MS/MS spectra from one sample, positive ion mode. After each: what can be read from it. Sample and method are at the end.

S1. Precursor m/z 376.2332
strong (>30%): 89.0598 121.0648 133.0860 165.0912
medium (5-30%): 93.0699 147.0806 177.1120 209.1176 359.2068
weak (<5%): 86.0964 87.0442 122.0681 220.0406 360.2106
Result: Fragments: 359.2068 C18H31O7+, 165.0912 C10H13O2+, 133.0860 C6H13O3+, 121.0648 C8H9O+, 93.0699 C7H9+, 89.0598 C4H9O2+. Likely OCCOCCOCCOCCOCCOCCOc1ccccc1 (C18H30O7, [M+NH4]+). It comes off at 3.9 min.
Structure candidates for C18H30O7 [M+NH4]+, most likely first: 0.77 OCCOCCOCCOCCOCCOCCOc1ccccc1; 0.23 not listed

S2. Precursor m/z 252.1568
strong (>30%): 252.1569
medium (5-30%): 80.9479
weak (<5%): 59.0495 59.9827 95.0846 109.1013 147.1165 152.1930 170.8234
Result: Composition C12H23NNaO3+; not identified further. Another ion of the same compound would help confirm this. It comes off at 4.0 min.

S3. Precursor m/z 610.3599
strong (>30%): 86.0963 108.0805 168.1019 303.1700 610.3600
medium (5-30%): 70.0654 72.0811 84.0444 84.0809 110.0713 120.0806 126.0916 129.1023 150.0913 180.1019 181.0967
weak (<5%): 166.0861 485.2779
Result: Best ion formula, uncertain: C33H48N5O6+. It comes off at 4.0 min.

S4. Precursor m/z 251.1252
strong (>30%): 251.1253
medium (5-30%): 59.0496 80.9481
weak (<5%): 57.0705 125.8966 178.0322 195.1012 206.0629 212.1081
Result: Composition C12H20NaO4+; not identified further. Another ion of the same compound would help confirm this. It comes off at 4.1 min.

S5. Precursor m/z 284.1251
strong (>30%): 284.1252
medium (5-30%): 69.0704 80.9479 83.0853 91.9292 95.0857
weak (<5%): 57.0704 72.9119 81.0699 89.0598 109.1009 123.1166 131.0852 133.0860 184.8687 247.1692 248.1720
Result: Tentatively COc1cc(C=CC(=O)N2CCCCC2)ccc1O (C15H19NO3, [M+Na]+). Another ion of the same compound would help confirm this. It comes off at 4.1 min.

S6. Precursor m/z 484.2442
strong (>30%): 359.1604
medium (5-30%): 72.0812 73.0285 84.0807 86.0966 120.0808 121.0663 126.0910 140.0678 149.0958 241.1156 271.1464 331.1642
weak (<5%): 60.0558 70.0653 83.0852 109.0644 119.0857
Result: Composition C26H34N3O6+; not identified further. This scan alone may not settle the call. It comes off at 4.1 min.

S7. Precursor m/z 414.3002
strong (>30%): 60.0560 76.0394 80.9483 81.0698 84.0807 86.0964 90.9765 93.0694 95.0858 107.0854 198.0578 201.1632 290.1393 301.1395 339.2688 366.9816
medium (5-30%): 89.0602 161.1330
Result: Best ion formula, uncertain: C26H40NO3+. It comes off at 4.2 min.

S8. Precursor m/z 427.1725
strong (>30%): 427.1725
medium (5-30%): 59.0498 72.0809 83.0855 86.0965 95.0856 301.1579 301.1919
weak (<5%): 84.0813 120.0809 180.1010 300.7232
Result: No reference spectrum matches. Formula: undetermined. By mass alone: 95.0856 C7H11+, 72.0809 C4H10N+, 59.0498 C3H7O+. It comes off at 4.2 min.

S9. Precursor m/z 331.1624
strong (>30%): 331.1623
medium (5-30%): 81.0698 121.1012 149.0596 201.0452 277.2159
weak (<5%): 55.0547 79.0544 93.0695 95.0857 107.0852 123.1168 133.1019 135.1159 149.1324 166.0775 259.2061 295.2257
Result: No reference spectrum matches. Formula: undetermined. By mass alone: 121.1012 C9H13+, 95.0857 C7H11+, 81.0698 C6H9+. It comes off at 4.2 min.

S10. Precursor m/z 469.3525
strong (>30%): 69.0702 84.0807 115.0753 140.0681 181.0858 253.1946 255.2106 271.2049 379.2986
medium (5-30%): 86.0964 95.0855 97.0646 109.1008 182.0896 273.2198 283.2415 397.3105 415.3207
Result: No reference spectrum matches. Formula: undetermined. Mass differences fit 3 H2O to 415.3207. By mass alone: 115.0753 C6H11O2+, 84.0807 C5H10N+, 69.0702 C5H9+. Possible markers: 84.0807 (lysine or pipecolate immonium). It comes off at 4.2 min.

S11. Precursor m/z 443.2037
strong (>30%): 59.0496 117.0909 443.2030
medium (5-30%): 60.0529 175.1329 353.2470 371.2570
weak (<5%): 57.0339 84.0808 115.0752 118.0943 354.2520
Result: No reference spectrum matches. Formula: undetermined. By mass alone: 117.0909 C6H13O2+, 59.0496 C3H7O+. It comes off at 4.2 min.

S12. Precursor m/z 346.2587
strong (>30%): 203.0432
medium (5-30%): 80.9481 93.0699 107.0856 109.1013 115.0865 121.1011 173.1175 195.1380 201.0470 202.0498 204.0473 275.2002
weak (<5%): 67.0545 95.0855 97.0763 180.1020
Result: Composition C18H36NO5+; not identified further. This scan alone may not settle the call. Some main peaks are unassigned, so the spectrum may be mixed. It comes off at 4.2 min.

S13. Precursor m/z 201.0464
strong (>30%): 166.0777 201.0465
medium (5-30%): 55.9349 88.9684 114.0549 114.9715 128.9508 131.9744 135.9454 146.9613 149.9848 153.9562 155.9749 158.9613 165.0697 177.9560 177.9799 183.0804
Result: Best ion formula, uncertain: C13H10Cl+. It comes off at 4.3 min.

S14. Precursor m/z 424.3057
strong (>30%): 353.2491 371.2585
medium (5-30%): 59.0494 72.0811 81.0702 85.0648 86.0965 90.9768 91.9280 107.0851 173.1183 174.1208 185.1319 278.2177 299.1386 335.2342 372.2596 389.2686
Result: Fragment formulas: 371.2585 C24H35O3+, 353.2491 C24H33O2+. C24H42NO5+; most likely C24H38O5 as [M+NH4]+. No structure assigned. It comes off at 4.3 min.
Structure candidates for C24H38O5 [M+NH4]+, most likely first: 0.26 3-alpha-7-beta-12-keto, CC(CCC(=O)O)C1CCC2C3C(O)CC4CC(O)CCC4(C)C3CC(=O)C12C; 0.17 7-Ketodeoxycholic acid, CC(CCC(=O)O)C1CCC2C3C(=O)CC4CC(O)CCC4(C)C3CC(O)C12C; 0.09 3beta,7alpha,12alpha-Trihydroxychol-5-en-24-oic Acid, CC(CCC(=O)O)C1CCC2C3C(O)C=C4CC(O)CCC4(C)C3CC(O)C12C; 0.04 CC(CCC(=O)O)C1CCC2C3C(O)CC4CC(O)CCC4(C)C3C(=O)CC12C; 0.04 3-Dehydrocholic acid, CC(CCC(=O)O)C1CCC2C3C(O)CC4CC(=O)CCC4(C)C3CC(O)C12C; 0.40 not listed

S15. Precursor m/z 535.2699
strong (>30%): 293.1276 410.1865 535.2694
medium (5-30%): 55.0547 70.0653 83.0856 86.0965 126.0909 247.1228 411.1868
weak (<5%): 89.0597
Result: Best ion formula, uncertain: C33H35N4O3+. It comes off at 4.3 min.

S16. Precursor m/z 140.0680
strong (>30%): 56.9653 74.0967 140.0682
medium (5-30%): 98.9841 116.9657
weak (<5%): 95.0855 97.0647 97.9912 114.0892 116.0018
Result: Best ion formula, uncertain: C5H11NNaO2+. The call may need more than this one scan. Some main peaks are unassigned, so the spectrum may be mixed. It comes off at 4.3 min.

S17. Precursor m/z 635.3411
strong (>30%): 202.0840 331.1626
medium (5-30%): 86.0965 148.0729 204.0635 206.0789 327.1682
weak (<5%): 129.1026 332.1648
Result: Best ion formula, uncertain: C33H48N4NaO7+. Another ion of the same compound would help confirm this. It comes off at 4.4 min.

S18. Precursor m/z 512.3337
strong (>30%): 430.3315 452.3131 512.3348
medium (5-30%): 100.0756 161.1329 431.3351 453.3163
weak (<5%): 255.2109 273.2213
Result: C29H47NNaO5+; most likely C29H47NO5 as [M+Na]+. No structure assigned. It comes off at 4.5 min.
Structure candidates for C29H47NO5 [M+Na]+, most likely first: 0.09 CC(=O)OC1CC(CO)CNC12OC1CC3C4CCC5CC(O)CCC5(C)C4CCC3(C)C1C2C (in silico); 0.06 CC(=O)OC1CCC2(C)C(CCC3C2CCC2(C)C3CC3OC4(NCC(CO)CC4O)C(C)C32)C1 (in silico); 0.85 not listed

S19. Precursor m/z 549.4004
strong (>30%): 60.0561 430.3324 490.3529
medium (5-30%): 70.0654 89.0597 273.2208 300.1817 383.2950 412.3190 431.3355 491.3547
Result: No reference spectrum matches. Formula: undetermined. By mass alone: 89.0597 C4H9O2+, 70.0654 C4H8N+. It comes off at 4.5 min.

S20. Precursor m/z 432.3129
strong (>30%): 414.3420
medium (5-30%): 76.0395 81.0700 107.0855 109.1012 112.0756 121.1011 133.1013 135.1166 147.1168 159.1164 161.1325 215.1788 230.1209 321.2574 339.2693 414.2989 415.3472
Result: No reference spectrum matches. Formula: undetermined. By mass alone: 112.0756 C6H10NO+, 107.0855 C8H11+, 76.0395 C2H6NO2+. It comes off at 4.5 min.

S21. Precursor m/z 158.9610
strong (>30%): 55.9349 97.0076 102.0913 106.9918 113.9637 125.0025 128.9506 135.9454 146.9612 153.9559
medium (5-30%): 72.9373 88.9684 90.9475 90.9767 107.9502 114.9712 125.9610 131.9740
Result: Reads as inorganic or metal-containing ion. It comes off at 4.5 min.

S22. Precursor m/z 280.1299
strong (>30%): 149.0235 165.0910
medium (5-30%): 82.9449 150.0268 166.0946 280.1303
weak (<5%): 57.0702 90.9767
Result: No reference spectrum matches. Candidate ion formulas, none certain: C11H23NO5P+ (score 0.17, explains 51%). It comes off at 4.5 min.

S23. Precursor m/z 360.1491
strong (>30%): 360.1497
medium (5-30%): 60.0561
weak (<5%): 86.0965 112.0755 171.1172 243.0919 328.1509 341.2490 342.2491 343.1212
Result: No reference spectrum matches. Formula: undetermined. By mass alone: 86.0965 C5H12N+. Possible markers: 86.0965 (leucine or isoleucine immonium). It comes off at 4.6 min.

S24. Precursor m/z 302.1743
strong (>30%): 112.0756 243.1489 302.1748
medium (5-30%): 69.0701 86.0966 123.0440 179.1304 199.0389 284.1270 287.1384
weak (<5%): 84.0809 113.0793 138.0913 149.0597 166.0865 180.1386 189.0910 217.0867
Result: C18H24NO3+; most likely C18H23NO3 as [M+H]+. No structure assigned. It comes off at 4.6 min.
Structure candidates for C18H23NO3 [M+H]+, most likely first: 0.17 O=C(C=CC=CCCc1ccc(O)c(O)c1)N1CCCCC1 (in silico); 0.83 not listed

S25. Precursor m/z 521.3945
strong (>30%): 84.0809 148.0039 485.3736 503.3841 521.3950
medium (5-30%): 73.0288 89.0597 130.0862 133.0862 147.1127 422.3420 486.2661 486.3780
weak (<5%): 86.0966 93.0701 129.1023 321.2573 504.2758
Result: Likely CC(CCC(=O)NCCCCC(N)C(=O)O)C1CCC2C3CCC4CC(O)CCC4(C)C3CC(O)C12C or a close isomer (C30H52N2O5, [M+H]+). Class: Steroids and steroid derivatives. It comes off at 4.6 min.
Structure candidates for C30H52N2O5 [M+H]+, most likely first: 0.05 Lys-CDCA, CC(CCC(=O)NC(CCCCN)C(=O)O)C1CCC2C3C(O)CC4CC(O)CCC4(C)C3CCC12C; 0.04 CC(CCC(=O)NCCCCC(N)C(=O)O)C1CCC2C3C(O)CC4CC(O)CCC4(C)C3CCC12C (in silico); 0.04 CC(CCC(=O)NCCCCC(N)C(=O)O)C1CCC2C3CCC4CC(O)CCC4(C)C3CC(O)C12C; 0.04 CC(CCC(=O)NCCCCC(N)C(=O)O)C1CCC2C3CC(O)C4CC(O)CCC4(C)C3CCC12C (in silico); 0.83 not listed

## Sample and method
Organism: Homo sapiens
Acquired on: Q Exactive
Study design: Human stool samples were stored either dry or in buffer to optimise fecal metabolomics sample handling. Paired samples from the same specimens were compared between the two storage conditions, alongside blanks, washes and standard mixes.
Method: C18 RP UHPLC positive, Q Exactive
Material: stool
Treatment: stored in buffer
Data set: Neurogerm Core buffer-stored samples.
